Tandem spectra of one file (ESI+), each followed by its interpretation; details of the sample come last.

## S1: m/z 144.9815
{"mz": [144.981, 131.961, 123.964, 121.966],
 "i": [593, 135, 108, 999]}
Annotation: Reads as inorganic or metal-containing ion. (p = 0.80). tR 875 s.

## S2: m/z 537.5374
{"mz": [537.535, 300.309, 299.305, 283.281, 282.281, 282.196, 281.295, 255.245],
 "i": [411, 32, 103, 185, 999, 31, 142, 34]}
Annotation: Tentatively N-[2-(hexadecanoylamino)ethyl]hexadecanamide, CCCCCCCCCCCCCCCC(=O)NCCNC(=O)CCCCCCCCCCCCCCC or a related isomer (C34H68N2O2, [M+H]+). (p = 0.66). tR 855 s.
Candidates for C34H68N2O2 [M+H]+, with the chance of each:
- 0.66 N-[2-(hexadecanoylamino)ethyl]hexadecanamide, CCCCCCCCCCCCCCCC(=O)NCCNC(=O)CCCCCCCCCCCCCCC
- 0.34 something else
Peak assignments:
- m/z 281.295 C18H37N2+
- m/z 282.281 C18H36NO+
- m/z 299.305 C18H39N2O+
- m/z 537.535 C34H69N2O2+ precursor

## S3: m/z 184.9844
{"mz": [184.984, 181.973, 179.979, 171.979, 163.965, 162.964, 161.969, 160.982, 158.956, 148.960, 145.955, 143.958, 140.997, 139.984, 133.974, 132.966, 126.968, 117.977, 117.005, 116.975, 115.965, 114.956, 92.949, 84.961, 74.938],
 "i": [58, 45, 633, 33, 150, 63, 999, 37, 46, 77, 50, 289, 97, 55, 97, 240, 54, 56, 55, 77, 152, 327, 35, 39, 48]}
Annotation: Reads as inorganic or metal-containing ion. (p = 0.80). tR 881 s.

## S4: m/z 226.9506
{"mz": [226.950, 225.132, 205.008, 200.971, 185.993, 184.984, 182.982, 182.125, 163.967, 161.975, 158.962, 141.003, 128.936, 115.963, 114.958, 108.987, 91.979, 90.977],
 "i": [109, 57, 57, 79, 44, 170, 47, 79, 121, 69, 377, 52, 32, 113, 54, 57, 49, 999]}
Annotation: Reads as inorganic or metal-containing ion. (p = 0.80). tR 877 s.

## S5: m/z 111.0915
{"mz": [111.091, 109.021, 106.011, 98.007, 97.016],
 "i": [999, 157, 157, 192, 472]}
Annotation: Tentative composition C6H11N2+. A better scan would help confirm this. tR 877 s.

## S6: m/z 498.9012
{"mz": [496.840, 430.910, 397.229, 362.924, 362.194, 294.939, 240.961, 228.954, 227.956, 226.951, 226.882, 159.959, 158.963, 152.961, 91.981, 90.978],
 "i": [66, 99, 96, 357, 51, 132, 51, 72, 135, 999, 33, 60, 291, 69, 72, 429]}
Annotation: Reads as inorganic or metal-containing ion. (p = 0.80). tR 875 s.

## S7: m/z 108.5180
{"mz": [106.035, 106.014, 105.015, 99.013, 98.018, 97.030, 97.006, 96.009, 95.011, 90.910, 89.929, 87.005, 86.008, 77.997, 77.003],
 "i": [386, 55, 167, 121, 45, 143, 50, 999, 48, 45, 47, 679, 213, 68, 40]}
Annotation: Reads as inorganic or metal-containing ion. A better scan would help confirm this. (p = 0.74). tR 890 s.

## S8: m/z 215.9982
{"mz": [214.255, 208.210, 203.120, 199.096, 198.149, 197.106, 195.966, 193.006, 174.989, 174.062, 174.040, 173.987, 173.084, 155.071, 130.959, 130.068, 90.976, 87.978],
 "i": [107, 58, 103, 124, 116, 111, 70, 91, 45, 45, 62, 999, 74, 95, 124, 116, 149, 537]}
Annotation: Reads as inorganic or metal-containing ion. A better scan would help confirm this. (p = 0.78). tR 852 s.

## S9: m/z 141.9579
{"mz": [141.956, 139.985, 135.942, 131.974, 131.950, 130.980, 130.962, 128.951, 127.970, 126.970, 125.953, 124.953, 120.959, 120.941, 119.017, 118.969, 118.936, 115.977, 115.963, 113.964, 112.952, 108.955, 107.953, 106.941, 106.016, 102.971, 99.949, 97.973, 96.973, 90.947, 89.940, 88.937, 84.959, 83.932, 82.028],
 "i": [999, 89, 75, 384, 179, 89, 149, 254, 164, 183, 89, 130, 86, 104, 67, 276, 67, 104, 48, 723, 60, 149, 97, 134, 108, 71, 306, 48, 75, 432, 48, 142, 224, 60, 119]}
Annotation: Reads as inorganic or metal-containing ion. A better scan would help confirm this. (p = 0.78). tR 884 s.

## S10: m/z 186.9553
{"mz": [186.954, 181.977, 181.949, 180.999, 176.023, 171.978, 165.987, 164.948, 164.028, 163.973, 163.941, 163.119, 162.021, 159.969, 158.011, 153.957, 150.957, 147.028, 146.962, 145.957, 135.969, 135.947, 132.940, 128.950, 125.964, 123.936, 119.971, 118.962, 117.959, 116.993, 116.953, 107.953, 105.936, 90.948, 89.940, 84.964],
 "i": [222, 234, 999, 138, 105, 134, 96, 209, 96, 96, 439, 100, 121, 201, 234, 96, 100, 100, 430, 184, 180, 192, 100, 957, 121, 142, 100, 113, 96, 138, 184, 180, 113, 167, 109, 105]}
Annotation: Reads as inorganic or metal-containing ion. A better scan would help confirm this. (p = 0.78). tR 888 s.

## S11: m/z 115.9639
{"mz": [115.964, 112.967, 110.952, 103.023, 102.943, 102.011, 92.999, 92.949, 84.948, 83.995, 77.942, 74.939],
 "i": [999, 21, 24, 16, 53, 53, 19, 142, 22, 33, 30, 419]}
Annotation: Reads as inorganic or metal-containing ion. A better scan would help confirm this. (p = 0.78). tR 880 s.

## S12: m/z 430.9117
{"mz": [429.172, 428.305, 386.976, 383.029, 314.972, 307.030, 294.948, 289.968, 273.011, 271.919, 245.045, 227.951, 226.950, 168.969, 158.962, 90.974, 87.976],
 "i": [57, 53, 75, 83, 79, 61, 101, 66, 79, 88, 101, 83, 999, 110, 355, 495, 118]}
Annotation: Reads as inorganic or metal-containing ion. (p = 0.80). tR 873 s.

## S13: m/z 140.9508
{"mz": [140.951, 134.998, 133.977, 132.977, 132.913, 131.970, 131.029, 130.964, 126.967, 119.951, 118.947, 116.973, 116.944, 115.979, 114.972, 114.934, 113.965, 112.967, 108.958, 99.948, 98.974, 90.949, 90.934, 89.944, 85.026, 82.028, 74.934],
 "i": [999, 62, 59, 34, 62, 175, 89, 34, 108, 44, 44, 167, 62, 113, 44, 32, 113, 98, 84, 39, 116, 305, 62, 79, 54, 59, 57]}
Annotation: Reads as inorganic or metal-containing ion. A better scan would help confirm this. (p = 0.71). tR 883 s.

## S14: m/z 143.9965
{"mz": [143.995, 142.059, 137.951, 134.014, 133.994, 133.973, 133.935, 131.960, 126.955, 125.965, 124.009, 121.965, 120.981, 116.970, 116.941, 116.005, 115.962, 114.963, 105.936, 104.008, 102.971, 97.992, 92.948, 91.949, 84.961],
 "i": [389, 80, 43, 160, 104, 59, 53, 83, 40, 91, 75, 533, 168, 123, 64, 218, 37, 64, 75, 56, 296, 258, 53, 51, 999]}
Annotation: Reads as inorganic or metal-containing ion. (p = 0.80). tR 887 s.

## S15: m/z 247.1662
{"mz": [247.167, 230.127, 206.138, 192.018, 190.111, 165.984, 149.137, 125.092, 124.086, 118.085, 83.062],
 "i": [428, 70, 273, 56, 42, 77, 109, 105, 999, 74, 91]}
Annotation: Composition C12H19N6+; not identified further. A better scan would help confirm this. (p = 0.96). tR 876 s.
Peak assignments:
- m/z 83.062 C4H7N2+
- m/z 124.086 C6H10N3+
- m/z 206.138 C10H16N5+ (loss of C2H3N)
- m/z 247.167 C12H19N6+ precursor

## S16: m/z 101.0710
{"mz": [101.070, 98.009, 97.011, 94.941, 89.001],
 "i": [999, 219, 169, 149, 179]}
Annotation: Tentative composition C4H9N2O+. A better scan would help confirm this. tR 878 s.

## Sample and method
Organism or sample type: Citrus sinensis
Acquired on: maXis 4G
Material: leaf
Extract: ethanol (100%)
Study: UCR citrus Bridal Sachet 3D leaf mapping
Tags: citrus, orange, HLB, greening, leaf
Accession: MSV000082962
